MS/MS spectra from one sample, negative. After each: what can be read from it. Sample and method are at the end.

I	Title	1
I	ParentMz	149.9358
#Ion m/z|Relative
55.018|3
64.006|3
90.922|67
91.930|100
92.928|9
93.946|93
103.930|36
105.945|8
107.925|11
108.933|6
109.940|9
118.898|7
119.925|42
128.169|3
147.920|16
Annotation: Likely inorganic or metal-containing ion. (p = 0.80). Retention 9.3 min. Energy setting: 21.5.

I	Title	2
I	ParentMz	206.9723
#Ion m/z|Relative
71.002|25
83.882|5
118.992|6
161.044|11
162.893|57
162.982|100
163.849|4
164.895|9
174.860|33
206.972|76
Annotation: Likely inorganic or metal-containing ion. (p = 0.80) The spectrum may be mixed. Retention 9.5 min. Energy setting: 21.5.

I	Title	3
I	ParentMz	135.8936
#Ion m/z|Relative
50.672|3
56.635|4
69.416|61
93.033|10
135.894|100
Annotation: Likely inorganic or metal-containing ion. This scan alone may not settle the call. (p = 0.78). Retention 9.3 min. Energy setting: 21.5.

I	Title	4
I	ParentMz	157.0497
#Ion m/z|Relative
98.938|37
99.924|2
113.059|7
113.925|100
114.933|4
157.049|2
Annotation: Likely inorganic or metal-containing ion. (p = 0.80) The spectrum may be mixed. Retention 9.5 min. Energy setting: 21.5.

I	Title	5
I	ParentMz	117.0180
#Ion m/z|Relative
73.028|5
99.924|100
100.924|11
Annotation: Likely inorganic or metal-containing ion. This scan alone may not settle the call. (p = 0.78) The spectrum may be mixed. Retention 9.3 min. Energy setting: 21.5.

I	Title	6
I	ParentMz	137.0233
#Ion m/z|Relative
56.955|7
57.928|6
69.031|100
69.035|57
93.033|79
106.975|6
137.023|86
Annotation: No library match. Formula: undetermined. Neutral losses: CO2 to 93.033. The spectrum may be mixed. Retention 9.4 min. Energy setting: 21.5.

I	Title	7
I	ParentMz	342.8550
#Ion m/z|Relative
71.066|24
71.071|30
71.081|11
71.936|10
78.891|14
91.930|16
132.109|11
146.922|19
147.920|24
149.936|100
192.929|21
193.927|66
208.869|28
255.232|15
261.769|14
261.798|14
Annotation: Likely inorganic or metal-containing ion. (p = 0.80). Retention 9.5 min. Energy setting: 21.5.

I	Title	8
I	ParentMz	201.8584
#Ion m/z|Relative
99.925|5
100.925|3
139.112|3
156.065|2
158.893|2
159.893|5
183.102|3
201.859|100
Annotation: Likely inorganic or metal-containing ion. (p = 0.80) The spectrum may be mixed. Retention 9.5 min. Energy setting: 21.5.

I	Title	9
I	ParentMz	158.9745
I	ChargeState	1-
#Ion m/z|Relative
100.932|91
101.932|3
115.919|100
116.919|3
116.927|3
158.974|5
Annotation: Likely inorganic or metal-containing ion. (p = 0.80). Retention 9.3 min. Energy setting: 21.5.

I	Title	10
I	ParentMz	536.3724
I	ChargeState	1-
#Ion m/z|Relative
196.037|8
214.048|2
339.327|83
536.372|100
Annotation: Tentatively the lipid LPE 22:0 (C27H56NO7P, [M-H]-). (p = 0.67). Retention 9.4 min. Energy setting: 21.5.
Assigned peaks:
  536.372 C27H55NO7P- precursor
  339.327 C22H43O2-
  196.037 C5H11NO5P-

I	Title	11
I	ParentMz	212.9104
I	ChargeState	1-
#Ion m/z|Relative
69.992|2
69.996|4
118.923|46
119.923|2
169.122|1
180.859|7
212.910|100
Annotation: Likely inorganic or metal-containing ion. (p = 0.80). Retention 9.4 min. Energy setting: 21.5.

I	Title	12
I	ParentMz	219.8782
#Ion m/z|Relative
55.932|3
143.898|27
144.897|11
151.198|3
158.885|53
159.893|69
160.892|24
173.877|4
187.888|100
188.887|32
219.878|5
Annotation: Likely inorganic or metal-containing ion. (p = 0.80). Retention 9.4 min. Energy setting: 21.5.

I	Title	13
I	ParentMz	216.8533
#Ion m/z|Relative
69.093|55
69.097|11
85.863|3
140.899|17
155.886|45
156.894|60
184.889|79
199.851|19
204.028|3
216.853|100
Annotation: Likely inorganic or metal-containing ion. (p = 0.80) The spectrum may be mixed. Retention 9.3 min. Energy setting: 21.5.

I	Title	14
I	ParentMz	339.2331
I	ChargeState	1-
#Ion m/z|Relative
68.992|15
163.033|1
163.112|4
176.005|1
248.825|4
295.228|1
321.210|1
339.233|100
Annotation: Composition C23H31O2-; not identified further. Retention 9.5 min. Energy setting: 21.5.

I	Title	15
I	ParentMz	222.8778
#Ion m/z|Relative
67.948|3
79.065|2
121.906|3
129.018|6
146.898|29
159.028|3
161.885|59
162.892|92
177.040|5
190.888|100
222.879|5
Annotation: Likely inorganic or metal-containing ion. (p = 0.80). Retention 9.4 min. Energy setting: 21.5.

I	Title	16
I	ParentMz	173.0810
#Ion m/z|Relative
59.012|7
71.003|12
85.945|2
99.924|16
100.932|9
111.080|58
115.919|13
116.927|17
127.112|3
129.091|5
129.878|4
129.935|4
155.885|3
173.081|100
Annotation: Likely inorganic or metal-containing ion. This scan alone may not settle the call. (p = 0.78). Retention 9.4 min. Energy setting: 21.5.

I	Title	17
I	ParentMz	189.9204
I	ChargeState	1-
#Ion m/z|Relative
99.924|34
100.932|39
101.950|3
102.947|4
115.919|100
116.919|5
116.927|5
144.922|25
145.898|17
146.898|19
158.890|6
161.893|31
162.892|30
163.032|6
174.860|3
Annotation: Likely inorganic or metal-containing ion. (p = 0.80). Retention 9.3 min. Energy setting: 21.5.

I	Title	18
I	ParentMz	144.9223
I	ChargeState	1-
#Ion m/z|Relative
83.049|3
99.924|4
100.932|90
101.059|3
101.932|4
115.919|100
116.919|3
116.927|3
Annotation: Likely inorganic or metal-containing ion. (p = 0.80). Retention 9.3 min. Energy setting: 21.5.

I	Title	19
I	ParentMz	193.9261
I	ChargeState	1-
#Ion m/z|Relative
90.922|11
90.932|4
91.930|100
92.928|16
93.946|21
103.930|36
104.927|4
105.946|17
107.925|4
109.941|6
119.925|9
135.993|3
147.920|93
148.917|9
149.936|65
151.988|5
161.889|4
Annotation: Likely inorganic or metal-containing ion. (p = 0.80). Retention 9.5 min. Energy setting: 21.5.

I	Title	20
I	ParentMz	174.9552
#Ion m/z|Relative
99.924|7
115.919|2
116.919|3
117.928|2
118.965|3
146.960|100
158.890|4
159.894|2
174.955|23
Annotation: Likely inorganic or metal-containing ion. (p = 0.80). Retention 9.4 min. Energy setting: 21.5.

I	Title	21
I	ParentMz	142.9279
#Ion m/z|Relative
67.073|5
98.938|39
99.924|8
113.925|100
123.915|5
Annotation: Likely inorganic or metal-containing ion. (p = 0.80). Retention 9.3 min. Energy setting: 21.5.

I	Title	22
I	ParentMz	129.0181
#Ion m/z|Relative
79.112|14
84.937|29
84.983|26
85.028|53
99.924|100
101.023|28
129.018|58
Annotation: Likely inorganic or metal-containing ion. (p = 0.80) The spectrum may be mixed. Retention 9.5 min. Energy setting: 21.5.

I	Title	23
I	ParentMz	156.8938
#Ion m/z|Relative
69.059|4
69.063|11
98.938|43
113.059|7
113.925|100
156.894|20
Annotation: Likely inorganic or metal-containing ion. (p = 0.80) The spectrum may be mixed. Retention 9.4 min. Energy setting: 21.5.

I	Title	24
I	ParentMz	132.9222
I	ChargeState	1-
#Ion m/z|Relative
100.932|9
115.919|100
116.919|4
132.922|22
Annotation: Likely inorganic or metal-containing ion. This scan alone may not settle the call. (p = 0.78). Retention 9.3 min. Energy setting: 21.5.

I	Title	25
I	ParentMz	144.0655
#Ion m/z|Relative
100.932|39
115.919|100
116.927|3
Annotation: Likely inorganic or metal-containing ion. (p = 0.80). Retention 9.4 min. Energy setting: 21.5.

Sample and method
Species: Solanum lycopersicum
Instrument: Thermo Q Exactive Plus Orbitrap
Study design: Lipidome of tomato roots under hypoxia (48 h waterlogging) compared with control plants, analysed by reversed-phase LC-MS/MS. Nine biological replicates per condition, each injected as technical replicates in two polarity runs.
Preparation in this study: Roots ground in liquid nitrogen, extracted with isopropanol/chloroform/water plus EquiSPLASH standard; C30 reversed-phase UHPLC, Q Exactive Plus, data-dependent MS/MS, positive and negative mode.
This injection: strain: Moneymaker; extract: isopropanol/chloroform/methanol lipid extraction; treatment: control (no waterlogging); method: C30 reversed phase, negative mode; material: roots
Project: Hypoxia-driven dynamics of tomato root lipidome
